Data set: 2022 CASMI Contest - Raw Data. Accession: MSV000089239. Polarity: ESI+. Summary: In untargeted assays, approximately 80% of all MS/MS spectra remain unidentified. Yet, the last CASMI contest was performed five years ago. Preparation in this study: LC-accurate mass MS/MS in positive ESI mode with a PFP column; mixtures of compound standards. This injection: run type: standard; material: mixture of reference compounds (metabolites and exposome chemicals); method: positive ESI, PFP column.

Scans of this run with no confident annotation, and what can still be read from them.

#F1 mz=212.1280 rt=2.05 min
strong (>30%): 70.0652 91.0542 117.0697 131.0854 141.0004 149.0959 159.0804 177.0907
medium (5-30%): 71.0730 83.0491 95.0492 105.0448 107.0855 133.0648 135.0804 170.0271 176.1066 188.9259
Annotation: Composition C11H18NO3+; not identified further. (p = 1.00).
Peak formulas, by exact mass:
  m/z 177.0907 C11H13O2+
  m/z 176.1066 C11H14NO+
  m/z 159.0804 C11H11O+
  m/z 149.0959 C10H13O+
  m/z 135.0804 C9H11O+
  m/z 133.0648 C9H9O+
  m/z 131.0854 C10H11+
  m/z 117.0697 C9H9+
  m/z 107.0855 C8H11+
  m/z 95.0492 C6H7O+
  m/z 91.0542 C7H7+
  m/z 83.0491 C5H7O+
  m/z 70.0652 C4H8N+

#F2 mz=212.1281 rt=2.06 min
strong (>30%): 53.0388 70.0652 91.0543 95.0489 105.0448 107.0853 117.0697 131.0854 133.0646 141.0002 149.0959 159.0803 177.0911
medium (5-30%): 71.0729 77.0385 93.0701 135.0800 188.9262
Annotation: Composition C11H18NO3+; not identified further. (p = 1.00).
Peak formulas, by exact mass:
  m/z 177.0911 C11H13O2+
  m/z 159.0803 C11H11O+
  m/z 149.0959 C10H13O+
  m/z 135.0800 C9H11O+
  m/z 133.0646 C9H9O+
  m/z 131.0854 C10H11+
  m/z 117.0697 C9H9+
  m/z 107.0853 C8H11+
  m/z 95.0489 C6H7O+
  m/z 93.0701 C7H9+
  m/z 91.0543 C7H7+
  m/z 77.0385 C6H5+
  m/z 70.0652 C4H8N+
  m/z 53.0388 C4H5+

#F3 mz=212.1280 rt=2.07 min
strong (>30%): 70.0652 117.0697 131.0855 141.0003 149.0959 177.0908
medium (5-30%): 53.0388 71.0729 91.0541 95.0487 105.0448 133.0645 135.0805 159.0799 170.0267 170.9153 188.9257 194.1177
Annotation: Composition C11H18NO3+; not identified further. (p = 1.00).
Peak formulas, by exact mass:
  m/z 194.1177 C11H16NO2+
  m/z 177.0908 C11H13O2+
  m/z 159.0799 C11H11O+
  m/z 149.0959 C10H13O+
  m/z 135.0805 C9H11O+
  m/z 133.0645 C9H9O+
  m/z 131.0855 C10H11+
  m/z 117.0697 C9H9+
  m/z 95.0487 C6H7O+
  m/z 91.0541 C7H7+
  m/z 70.0652 C4H8N+
  m/z 53.0388 C4H5+

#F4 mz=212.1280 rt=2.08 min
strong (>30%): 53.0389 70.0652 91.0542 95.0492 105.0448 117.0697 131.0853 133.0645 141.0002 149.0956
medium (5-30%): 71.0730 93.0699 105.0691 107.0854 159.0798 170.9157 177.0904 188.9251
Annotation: Composition C11H18NO3+; not identified further. (p = 0.99).
Peak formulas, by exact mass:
  m/z 177.0904 C11H13O2+
  m/z 159.0798 C11H11O+
  m/z 149.0956 C10H13O+
  m/z 133.0645 C9H9O+
  m/z 131.0853 C10H11+
  m/z 117.0697 C9H9+
  m/z 107.0854 C8H11+
  m/z 105.0691 C8H9+
  m/z 95.0492 C6H7O+
  m/z 93.0699 C7H9+
  m/z 91.0542 C7H7+
  m/z 70.0652 C4H8N+
  m/z 53.0389 C4H5+

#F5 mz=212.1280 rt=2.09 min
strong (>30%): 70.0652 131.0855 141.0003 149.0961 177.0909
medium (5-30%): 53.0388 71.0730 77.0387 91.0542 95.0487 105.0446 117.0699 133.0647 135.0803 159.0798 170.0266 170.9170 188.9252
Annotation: Composition C11H18NO3+; not identified further. (p = 1.00).
Peak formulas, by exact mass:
  m/z 177.0909 C11H13O2+
  m/z 159.0798 C11H11O+
  m/z 149.0961 C10H13O+
  m/z 135.0803 C9H11O+
  m/z 133.0647 C9H9O+
  m/z 131.0855 C10H11+
  m/z 117.0699 C9H9+
  m/z 95.0487 C6H7O+
  m/z 91.0542 C7H7+
  m/z 77.0387 C6H5+
  m/z 70.0652 C4H8N+
  m/z 53.0388 C4H5+

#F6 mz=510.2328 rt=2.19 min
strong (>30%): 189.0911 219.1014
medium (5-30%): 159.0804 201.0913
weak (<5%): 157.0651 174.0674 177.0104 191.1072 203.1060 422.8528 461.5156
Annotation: [M+NH4]+ of C25H32O10; a weak lead is Schizandriside, COc1cc(C2c3cc(O)c(OC)cc3CC(CO)C2COC2OCC(O)C(O)C2O)ccc1O or something close to it. (p = 0.53).
Structure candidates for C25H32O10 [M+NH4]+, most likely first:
  Schizandriside, COc1cc(C2c3cc(O)c(OC)cc3CC(CO)C2COC2OCC(O)C(O)C2O)ccc1O 0.28
  Isolariciresinol 9'-O-arabinofuranoside, COc1cc(C2c3cc(O)c(OC)cc3CC(CO)C2COC2OC(CO)C(O)C2O)ccc1O 0.16
  other 0.56
Peak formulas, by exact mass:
  m/z 219.1014 C13H15O3+
  m/z 201.0913 C13H13O2+
  m/z 189.0911 C12H13O2+
  m/z 159.0804 C11H11O+

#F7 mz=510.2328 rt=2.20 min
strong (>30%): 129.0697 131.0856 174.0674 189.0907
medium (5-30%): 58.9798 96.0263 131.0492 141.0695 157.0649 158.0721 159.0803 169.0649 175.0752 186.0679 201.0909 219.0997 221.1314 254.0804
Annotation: [M+NH4]+ of C25H32O10; a weak lead is Schizandriside, COc1cc(C2c3cc(O)c(OC)cc3CC(CO)C2COC2OCC(O)C(O)C2O)ccc1O or something close to it. (p = 0.52).
Peak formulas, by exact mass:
  m/z 254.0804 C15H12NO3+
  m/z 221.1314 C17H17+
  m/z 201.0909 C13H13O2+
  m/z 189.0907 C12H13O2+
  m/z 186.0679 C12H10O2+•
  m/z 175.0752 C11H11O2+
  m/z 174.0674 C11H10O2+•
  m/z 169.0649 C12H9O+
  m/z 159.0803 C11H11O+
  m/z 158.0721 C11H10O+•
  m/z 157.0649 C11H9O+
  m/z 141.0695 C11H9+
  m/z 131.0856 C10H11+
  m/z 131.0492 C9H7O+
  m/z 129.0697 C10H9+

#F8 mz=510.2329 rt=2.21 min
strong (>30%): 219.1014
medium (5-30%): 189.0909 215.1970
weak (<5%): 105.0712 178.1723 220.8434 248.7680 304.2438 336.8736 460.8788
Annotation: [M+NH4]+ of C25H32O10; a weak lead is Schizandriside, COc1cc(C2c3cc(O)c(OC)cc3CC(CO)C2COC2OCC(O)C(O)C2O)ccc1O or something close to it. Likely class: Lignan glycosides. (p = 0.52).
Structure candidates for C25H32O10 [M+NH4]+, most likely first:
  Schizandriside, COc1cc(C2c3cc(O)c(OC)cc3CC(CO)C2COC2OCC(O)C(O)C2O)ccc1O 0.11
  Isolariciresinol 9'-O-arabinofuranoside, COc1cc(C2c3cc(O)c(OC)cc3CC(CO)C2COC2OC(CO)C(O)C2O)ccc1O 0.08
  other 0.81
Peak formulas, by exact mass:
  m/z 219.1014 C13H15O3+
  m/z 189.0909 C12H13O2+

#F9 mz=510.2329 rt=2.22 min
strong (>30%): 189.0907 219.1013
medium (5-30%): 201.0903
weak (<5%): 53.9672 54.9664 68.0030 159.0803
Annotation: [M+NH4]+ of C25H32O10; a weak lead is Schizandriside, COc1cc(C2c3cc(O)c(OC)cc3CC(CO)C2COC2OCC(O)C(O)C2O)ccc1O or something close to it. Likely class: Lignan glycosides. (p = 0.53).
Structure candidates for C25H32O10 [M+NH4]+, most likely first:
  Schizandriside, COc1cc(C2c3cc(O)c(OC)cc3CC(CO)C2COC2OCC(O)C(O)C2O)ccc1O 0.28
  Isolariciresinol 9'-O-arabinofuranoside, COc1cc(C2c3cc(O)c(OC)cc3CC(CO)C2COC2OC(CO)C(O)C2O)ccc1O 0.16
  other 0.56
Peak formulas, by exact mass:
  m/z 219.1013 C13H15O3+
  m/z 201.0903 C13H13O2+
  m/z 189.0907 C12H13O2+
  m/z 159.0803 C11H11O+

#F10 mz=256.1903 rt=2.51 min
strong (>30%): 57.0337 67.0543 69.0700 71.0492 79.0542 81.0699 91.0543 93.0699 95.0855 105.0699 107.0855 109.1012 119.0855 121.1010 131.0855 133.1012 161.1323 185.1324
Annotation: Composition C14H26NO3+; not identified further. This scan alone may not settle the call. (p = 0.98).
Peak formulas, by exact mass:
  m/z 185.1324 C14H17+
  m/z 161.1323 C12H17+
  m/z 133.1012 C10H13+
  m/z 131.0855 C10H11+
  m/z 121.1010 C9H13+
  m/z 119.0855 C9H11+
  m/z 109.1012 C8H13+
  m/z 107.0855 C8H11+
  m/z 105.0699 C8H9+
  m/z 95.0855 C7H11+
  m/z 93.0699 C7H9+
  m/z 91.0543 C7H7+
  m/z 81.0699 C6H9+
  m/z 79.0542 C6H7+
  m/z 71.0492 C4H7O+
  m/z 69.0700 C5H9+
  m/z 67.0543 C5H7+
  m/z 57.0337 C3H5O+

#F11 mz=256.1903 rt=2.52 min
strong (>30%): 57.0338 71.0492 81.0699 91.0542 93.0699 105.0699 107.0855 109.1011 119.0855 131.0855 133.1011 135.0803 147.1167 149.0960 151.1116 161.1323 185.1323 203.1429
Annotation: A weak lead: FA 14:3;O, C14H22O3, [M+NH4]+. (p = 0.53).
Peak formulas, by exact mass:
  m/z 203.1429 C14H19O+
  m/z 185.1323 C14H17+
  m/z 161.1323 C12H17+
  m/z 151.1116 C10H15O+
  m/z 147.1167 C11H15+
  m/z 135.0803 C9H11O+
  m/z 133.1011 C10H13+
  m/z 131.0855 C10H11+
  m/z 119.0855 C9H11+
  m/z 109.1011 C8H13+
  m/z 107.0855 C8H11+
  m/z 105.0699 C8H9+
  m/z 93.0699 C7H9+
  m/z 91.0542 C7H7+
  m/z 81.0699 C6H9+
  m/z 71.0492 C4H7O+
  m/z 57.0338 C3H5O+

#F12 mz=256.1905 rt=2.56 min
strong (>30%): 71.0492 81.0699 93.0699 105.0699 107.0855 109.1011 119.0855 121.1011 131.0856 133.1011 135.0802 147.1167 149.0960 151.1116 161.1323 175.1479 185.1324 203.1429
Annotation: A weak lead: FA 14:3;O, C14H22O3, [M+NH4]+. (p = 0.53).
Peak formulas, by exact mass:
  m/z 203.1429 C14H19O+
  m/z 185.1324 C14H17+
  m/z 175.1479 C13H19+
  m/z 161.1323 C12H17+
  m/z 151.1116 C10H15O+
  m/z 147.1167 C11H15+
  m/z 135.0802 C9H11O+
  m/z 133.1011 C10H13+
  m/z 131.0856 C10H11+
  m/z 121.1011 C9H13+
  m/z 119.0855 C9H11+
  m/z 109.1011 C8H13+
  m/z 107.0855 C8H11+
  m/z 105.0699 C8H9+
  m/z 93.0699 C7H9+
  m/z 81.0699 C6H9+
  m/z 71.0492 C4H7O+

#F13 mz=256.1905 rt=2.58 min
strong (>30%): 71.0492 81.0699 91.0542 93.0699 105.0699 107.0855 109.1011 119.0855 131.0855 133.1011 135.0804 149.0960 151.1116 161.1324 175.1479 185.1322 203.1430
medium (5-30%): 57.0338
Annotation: A weak lead: FA 14:3;O, C14H22O3, [M+NH4]+. (p = 0.53).
Peak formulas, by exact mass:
  m/z 203.1430 C14H19O+
  m/z 185.1322 C14H17+
  m/z 175.1479 C13H19+
  m/z 161.1324 C12H17+
  m/z 151.1116 C10H15O+
  m/z 135.0804 C9H11O+
  m/z 133.1011 C10H13+
  m/z 131.0855 C10H11+
  m/z 119.0855 C9H11+
  m/z 109.1011 C8H13+
  m/z 107.0855 C8H11+
  m/z 105.0699 C8H9+
  m/z 93.0699 C7H9+
  m/z 91.0542 C7H7+
  m/z 81.0699 C6H9+
  m/z 71.0492 C4H7O+
  m/z 57.0338 C3H5O+

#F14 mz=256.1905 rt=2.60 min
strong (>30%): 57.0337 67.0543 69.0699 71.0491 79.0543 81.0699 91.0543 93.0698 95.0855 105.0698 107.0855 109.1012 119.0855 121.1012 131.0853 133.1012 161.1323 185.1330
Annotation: A weak lead: FA 14:3;O, C14H22O3, [M+NH4]+. (p = 0.53).
Peak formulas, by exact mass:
  m/z 185.1330 C14H17+
  m/z 161.1323 C12H17+
  m/z 133.1012 C10H13+
  m/z 131.0853 C10H11+
  m/z 121.1012 C9H13+
  m/z 119.0855 C9H11+
  m/z 109.1012 C8H13+
  m/z 107.0855 C8H11+
  m/z 105.0698 C8H9+
  m/z 95.0855 C7H11+
  m/z 93.0698 C7H9+
  m/z 91.0543 C7H7+
  m/z 81.0699 C6H9+
  m/z 79.0543 C6H7+
  m/z 71.0491 C4H7O+
  m/z 69.0699 C5H9+
  m/z 67.0543 C5H7+
  m/z 57.0337 C3H5O+

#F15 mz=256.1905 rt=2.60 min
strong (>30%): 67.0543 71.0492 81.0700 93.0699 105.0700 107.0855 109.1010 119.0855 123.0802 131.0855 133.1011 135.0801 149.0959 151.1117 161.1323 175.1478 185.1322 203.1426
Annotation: A weak lead: FA 14:3;O, C14H22O3, [M+NH4]+. (p = 0.53).
Peak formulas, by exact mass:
  m/z 203.1426 C14H19O+
  m/z 185.1322 C14H17+
  m/z 175.1478 C13H19+
  m/z 161.1323 C12H17+
  m/z 151.1117 C10H15O+
  m/z 135.0801 C9H11O+
  m/z 133.1011 C10H13+
  m/z 131.0855 C10H11+
  m/z 123.0802 C8H11O+
  m/z 119.0855 C9H11+
  m/z 109.1010 C8H13+
  m/z 107.0855 C8H11+
  m/z 105.0700 C8H9+
  m/z 93.0699 C7H9+
  m/z 81.0700 C6H9+
  m/z 71.0492 C4H7O+
  m/z 67.0543 C5H7+

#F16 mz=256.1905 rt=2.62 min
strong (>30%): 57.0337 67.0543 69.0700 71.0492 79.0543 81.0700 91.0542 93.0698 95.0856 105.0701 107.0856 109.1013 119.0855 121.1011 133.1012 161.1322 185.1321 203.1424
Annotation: A weak lead: FA 14:3;O, C14H22O3, [M+NH4]+. (p = 0.53).
Peak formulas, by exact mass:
  m/z 203.1424 C14H19O+
  m/z 185.1321 C14H17+
  m/z 161.1322 C12H17+
  m/z 133.1012 C10H13+
  m/z 121.1011 C9H13+
  m/z 119.0855 C9H11+
  m/z 109.1013 C8H13+
  m/z 107.0856 C8H11+
  m/z 105.0701 C8H9+
  m/z 95.0856 C7H11+
  m/z 93.0698 C7H9+
  m/z 91.0542 C7H7+
  m/z 81.0700 C6H9+
  m/z 79.0543 C6H7+
  m/z 71.0492 C4H7O+
  m/z 69.0700 C5H9+
  m/z 67.0543 C5H7+
  m/z 57.0337 C3H5O+

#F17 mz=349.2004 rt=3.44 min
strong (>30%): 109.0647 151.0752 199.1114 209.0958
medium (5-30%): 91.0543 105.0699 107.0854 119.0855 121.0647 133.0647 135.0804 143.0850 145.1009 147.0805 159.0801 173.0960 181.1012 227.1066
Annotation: Likely formula C20H28O5 ([M+H]+, ion C20H29O5+). (p = 0.91).
Peak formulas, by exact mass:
  m/z 199.1114 C14H15O+
  m/z 181.1012 C14H13+
  m/z 173.0960 C12H13O+
  m/z 159.0801 C11H11O+
  m/z 151.0752 C9H11O2+
  m/z 147.0805 C10H11O+
  m/z 145.1009 C11H13+
  m/z 143.0850 C11H11+
  m/z 135.0804 C9H11O+
  m/z 133.0647 C9H9O+
  m/z 121.0647 C8H9O+
  m/z 119.0855 C9H11+
  m/z 109.0647 C7H9O+
  m/z 107.0854 C8H11+
  m/z 105.0699 C8H9+
  m/z 91.0543 C7H7+

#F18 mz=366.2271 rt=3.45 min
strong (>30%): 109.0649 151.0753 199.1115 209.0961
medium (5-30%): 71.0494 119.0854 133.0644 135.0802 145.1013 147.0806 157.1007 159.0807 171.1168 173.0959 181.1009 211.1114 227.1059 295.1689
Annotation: Likely formula C20H28O5 ([M+NH4]+, ion C20H32NO5+). (p = 0.88).
Peak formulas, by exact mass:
  m/z 295.1689 C20H23O2+
  m/z 199.1115 C14H15O+
  m/z 181.1009 C14H13+
  m/z 173.0959 C12H13O+
  m/z 171.1168 C13H15+
  m/z 159.0807 C11H11O+
  m/z 157.1007 C12H13+
  m/z 151.0753 C9H11O2+
  m/z 147.0806 C10H11O+
  m/z 145.1013 C11H13+
  m/z 135.0802 C9H11O+
  m/z 133.0644 C9H9O+
  m/z 119.0854 C9H11+
  m/z 109.0649 C7H9O+
  m/z 71.0494 C4H7O+

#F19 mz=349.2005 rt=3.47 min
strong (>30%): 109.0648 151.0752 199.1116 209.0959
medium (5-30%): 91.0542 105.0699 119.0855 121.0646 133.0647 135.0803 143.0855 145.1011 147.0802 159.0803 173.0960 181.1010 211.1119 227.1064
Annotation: Likely formula C20H28O5 ([M+H]+, ion C20H29O5+). (p = 0.94).
Peak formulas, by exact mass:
  m/z 199.1116 C14H15O+
  m/z 181.1010 C14H13+
  m/z 173.0960 C12H13O+
  m/z 159.0803 C11H11O+
  m/z 151.0752 C9H11O2+
  m/z 147.0802 C10H11O+
  m/z 145.1011 C11H13+
  m/z 143.0855 C11H11+
  m/z 135.0803 C9H11O+
  m/z 133.0647 C9H9O+
  m/z 121.0646 C8H9O+
  m/z 119.0855 C9H11+
  m/z 109.0648 C7H9O+
  m/z 105.0699 C8H9+
  m/z 91.0542 C7H7+

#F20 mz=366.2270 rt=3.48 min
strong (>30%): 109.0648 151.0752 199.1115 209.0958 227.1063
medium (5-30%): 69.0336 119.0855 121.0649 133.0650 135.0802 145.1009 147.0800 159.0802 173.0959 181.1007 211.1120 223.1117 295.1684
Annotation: Likely formula C20H28O5 ([M+NH4]+, ion C20H32NO5+). (p = 0.88).
Peak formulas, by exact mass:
  m/z 295.1684 C20H23O2+
  m/z 199.1115 C14H15O+
  m/z 181.1007 C14H13+
  m/z 173.0959 C12H13O+
  m/z 159.0802 C11H11O+
  m/z 151.0752 C9H11O2+
  m/z 147.0800 C10H11O+
  m/z 145.1009 C11H13+
  m/z 135.0802 C9H11O+
  m/z 133.0650 C9H9O+
  m/z 121.0649 C8H9O+
  m/z 119.0855 C9H11+
  m/z 109.0648 C7H9O+
  m/z 69.0336 C4H5O+

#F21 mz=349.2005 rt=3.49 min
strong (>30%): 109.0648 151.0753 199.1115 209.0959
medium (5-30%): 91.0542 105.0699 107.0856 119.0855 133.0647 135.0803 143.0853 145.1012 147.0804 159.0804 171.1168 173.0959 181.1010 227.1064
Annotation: Likely formula C20H28O5 ([M+H]+, ion C20H29O5+). (p = 0.91).
Peak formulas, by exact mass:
  m/z 199.1115 C14H15O+
  m/z 181.1010 C14H13+
  m/z 173.0959 C12H13O+
  m/z 171.1168 C13H15+
  m/z 159.0804 C11H11O+
  m/z 151.0753 C9H11O2+
  m/z 147.0804 C10H11O+
  m/z 145.1012 C11H13+
  m/z 143.0853 C11H11+
  m/z 135.0803 C9H11O+
  m/z 133.0647 C9H9O+
  m/z 119.0855 C9H11+
  m/z 109.0648 C7H9O+
  m/z 107.0856 C8H11+
  m/z 105.0699 C8H9+
  m/z 91.0542 C7H7+

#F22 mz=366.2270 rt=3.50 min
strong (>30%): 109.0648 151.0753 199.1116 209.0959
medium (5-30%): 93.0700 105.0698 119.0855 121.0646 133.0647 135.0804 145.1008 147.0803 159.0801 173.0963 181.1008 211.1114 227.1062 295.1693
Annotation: Likely formula C20H28O5 ([M+NH4]+, ion C20H32NO5+). (p = 0.88).
Peak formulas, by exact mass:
  m/z 295.1693 C20H23O2+
  m/z 199.1116 C14H15O+
  m/z 181.1008 C14H13+
  m/z 173.0963 C12H13O+
  m/z 159.0801 C11H11O+
  m/z 151.0753 C9H11O2+
  m/z 147.0803 C10H11O+
  m/z 145.1008 C11H13+
  m/z 135.0804 C9H11O+
  m/z 133.0647 C9H9O+
  m/z 121.0646 C8H9O+
  m/z 119.0855 C9H11+
  m/z 109.0648 C7H9O+
  m/z 105.0698 C8H9+
  m/z 93.0700 C7H9+

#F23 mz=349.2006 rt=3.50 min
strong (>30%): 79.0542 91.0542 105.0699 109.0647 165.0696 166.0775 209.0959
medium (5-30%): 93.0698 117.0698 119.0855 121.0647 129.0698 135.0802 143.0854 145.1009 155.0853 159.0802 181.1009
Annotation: Likely formula C20H28O5 ([M+H]+, ion C20H29O5+). (p = 0.98).
Peak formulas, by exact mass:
  m/z 181.1009 C14H13+
  m/z 166.0775 C13H10+•
  m/z 165.0696 C13H9+
  m/z 159.0802 C11H11O+
  m/z 155.0853 C12H11+
  m/z 145.1009 C11H13+
  m/z 143.0854 C11H11+
  m/z 135.0802 C9H11O+
  m/z 129.0698 C10H9+
  m/z 121.0647 C8H9O+
  m/z 119.0855 C9H11+
  m/z 117.0698 C9H9+
  m/z 109.0647 C7H9O+
  m/z 105.0699 C8H9+
  m/z 93.0698 C7H9+
  m/z 91.0542 C7H7+
  m/z 79.0542 C6H7+

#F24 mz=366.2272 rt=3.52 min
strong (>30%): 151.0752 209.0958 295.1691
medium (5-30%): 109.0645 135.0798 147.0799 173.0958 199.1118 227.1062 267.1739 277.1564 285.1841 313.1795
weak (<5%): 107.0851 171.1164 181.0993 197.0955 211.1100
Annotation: Likely formula C20H28O5 ([M+NH4]+, ion C20H32NO5+). (p = 0.90).
Peak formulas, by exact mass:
  m/z 313.1795 C20H25O3+
  m/z 295.1691 C20H23O2+
  m/z 285.1841 C19H25O2+
  m/z 267.1739 C19H23O+
  m/z 199.1118 C14H15O+
  m/z 197.0955 C14H13O+
  m/z 173.0958 C12H13O+
  m/z 171.1164 C13H15+
  m/z 151.0752 C9H11O2+
  m/z 147.0799 C10H11O+
  m/z 135.0798 C9H11O+
  m/z 109.0645 C7H9O+
  m/z 107.0851 C8H11+

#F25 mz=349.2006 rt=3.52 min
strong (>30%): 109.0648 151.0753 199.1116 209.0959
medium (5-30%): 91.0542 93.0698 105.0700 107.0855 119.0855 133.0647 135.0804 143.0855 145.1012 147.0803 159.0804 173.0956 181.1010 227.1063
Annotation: Likely formula C20H28O5 ([M+H]+, ion C20H29O5+). (p = 0.94).
Peak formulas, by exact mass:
  m/z 199.1116 C14H15O+
  m/z 181.1010 C14H13+
  m/z 173.0956 C12H13O+
  m/z 159.0804 C11H11O+
  m/z 151.0753 C9H11O2+
  m/z 147.0803 C10H11O+
  m/z 145.1012 C11H13+
  m/z 143.0855 C11H11+
  m/z 135.0804 C9H11O+
  m/z 133.0647 C9H9O+
  m/z 119.0855 C9H11+
  m/z 109.0648 C7H9O+
  m/z 107.0855 C8H11+
  m/z 105.0700 C8H9+
  m/z 93.0698 C7H9+
  m/z 91.0542 C7H7+
